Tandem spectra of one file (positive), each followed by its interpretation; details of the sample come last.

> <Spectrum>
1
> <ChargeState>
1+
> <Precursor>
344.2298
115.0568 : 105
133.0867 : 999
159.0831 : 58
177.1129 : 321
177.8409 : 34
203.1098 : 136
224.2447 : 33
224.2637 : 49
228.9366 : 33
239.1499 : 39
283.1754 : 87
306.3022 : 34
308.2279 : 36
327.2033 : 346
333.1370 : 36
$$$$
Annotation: Likely heptaethylene glycol, OCCOCCOCCOCCOCCOCCOCCO (C14H30O8, [M+NH4]+). A better scan would help confirm this. (p = 0.90). tR 2.5 min.
Chance of each structure for C14H30O8 [M+NH4]+: heptaethylene glycol, OCCOCCOCCOCCOCCOCCOCCO (90%); none of these (10%)
Peak assignments: m/z 327.2033 C14H31O8+; m/z 177.1129 C8H17O4+ from *CCOCCOCCOCCO; m/z 133.0867 C6H13O3+ from *CCOCCOCCO

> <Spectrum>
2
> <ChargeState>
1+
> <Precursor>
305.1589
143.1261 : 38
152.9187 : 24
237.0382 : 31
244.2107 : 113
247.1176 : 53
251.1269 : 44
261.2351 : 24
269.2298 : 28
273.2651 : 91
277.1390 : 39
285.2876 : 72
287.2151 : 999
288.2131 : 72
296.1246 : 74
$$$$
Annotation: Ion formula C12H26NaO7+; adduct and structure open. This ion alone may not settle the call. Some main peaks are unassigned, so the spectrum may be mixed. tR 2.5 min.

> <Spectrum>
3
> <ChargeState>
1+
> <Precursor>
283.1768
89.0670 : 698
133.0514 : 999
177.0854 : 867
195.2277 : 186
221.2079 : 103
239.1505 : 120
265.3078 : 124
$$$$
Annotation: Ion formula probably C12H27O7+. A better scan would help confirm this. Some main peaks are unassigned, so the spectrum may be mixed. tR 2.5 min.

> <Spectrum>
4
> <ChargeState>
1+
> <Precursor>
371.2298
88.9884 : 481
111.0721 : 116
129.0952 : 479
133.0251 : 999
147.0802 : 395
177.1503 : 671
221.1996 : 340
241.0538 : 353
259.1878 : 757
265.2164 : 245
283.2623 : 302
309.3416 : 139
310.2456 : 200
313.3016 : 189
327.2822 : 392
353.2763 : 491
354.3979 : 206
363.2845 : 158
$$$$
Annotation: Ion formula C16H35O9+; adduct and structure open. A better scan would help confirm this. Some main peaks are unassigned, so the spectrum may be mixed. tR 2.6 min.

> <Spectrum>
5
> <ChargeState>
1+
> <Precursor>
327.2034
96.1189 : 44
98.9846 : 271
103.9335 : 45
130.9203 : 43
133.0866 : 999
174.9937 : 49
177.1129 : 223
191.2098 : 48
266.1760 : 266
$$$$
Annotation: Ion formula probably C14H31O8+. This ion alone may not settle the call. (p = 0.59). tR 2.6 min.
Peak assignments: m/z 177.1129 C8H17O4+; m/z 133.0866 C6H13O3+

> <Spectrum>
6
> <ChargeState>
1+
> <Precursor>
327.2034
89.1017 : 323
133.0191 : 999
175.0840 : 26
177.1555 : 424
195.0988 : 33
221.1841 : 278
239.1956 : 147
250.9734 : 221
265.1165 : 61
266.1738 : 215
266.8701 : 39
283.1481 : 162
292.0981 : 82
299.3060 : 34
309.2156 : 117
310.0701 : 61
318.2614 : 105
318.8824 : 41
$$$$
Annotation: Ion formula C14H31O8+; adduct and structure open. A better scan would help confirm this. Some main peaks are unassigned, so the spectrum may be mixed. tR 2.6 min.

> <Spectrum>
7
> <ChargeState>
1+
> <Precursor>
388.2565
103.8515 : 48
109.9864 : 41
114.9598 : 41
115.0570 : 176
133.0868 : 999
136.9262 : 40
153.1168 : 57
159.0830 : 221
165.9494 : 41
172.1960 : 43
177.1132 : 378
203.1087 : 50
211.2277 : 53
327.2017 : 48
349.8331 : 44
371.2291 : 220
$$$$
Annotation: Likely Octaethylene glycol, OCCOCCOCCOCCOCCOCCOCCOCCO (C16H34O9, [M+NH4]+). A better scan would help confirm this. (p = 0.72). tR 2.6 min.
Chance of each structure for C16H34O9 [M+NH4]+: Octaethylene glycol, OCCOCCOCCOCCOCCOCCOCCOCCO (72%); none of these (28%)
Peak assignments: m/z 371.2291 C16H35O9+; m/z 203.1087 C13H15O2+; m/z 177.1132 C8H17O4+ from *CCOCCOCCOCCO; m/z 133.0868 C6H13O3+ from *CCOCCOCCO

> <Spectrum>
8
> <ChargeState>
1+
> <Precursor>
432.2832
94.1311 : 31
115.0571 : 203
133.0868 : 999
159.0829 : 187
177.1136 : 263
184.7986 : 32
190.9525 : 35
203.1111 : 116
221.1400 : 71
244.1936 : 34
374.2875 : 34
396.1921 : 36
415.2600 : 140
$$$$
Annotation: Likely Nonaethylene glycol, OCCOCCOCCOCCOCCOCCOCCOCCOCCO (C18H38O10, [M+NH4]+). Likely class: Organooxygen compounds. (p = 0.79). tR 2.6 min.
Chance of each structure for C18H38O10 [M+NH4]+: Nonaethylene glycol, OCCOCCOCCOCCOCCOCCOCCOCCOCCO (79%); none of these (21%)
Peak assignments: m/z 221.1400 C10H21O5+ from *CCOCCOCCOCCOCCO; m/z 177.1136 C8H17O4+ from *CCOCCOCCOCCO; m/z 133.0868 C6H13O3+ from *CCOCCOCCO

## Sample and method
Sample origin: Homo sapiens
MS platform: LTQ Orbitrap Velos
Study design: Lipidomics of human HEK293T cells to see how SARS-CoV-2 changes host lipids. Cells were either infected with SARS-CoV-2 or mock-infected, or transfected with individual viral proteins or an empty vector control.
Sample: time: 48 h; strain: HEK293T; treatment: viral protein NSP4 plasmid; material: cells
Data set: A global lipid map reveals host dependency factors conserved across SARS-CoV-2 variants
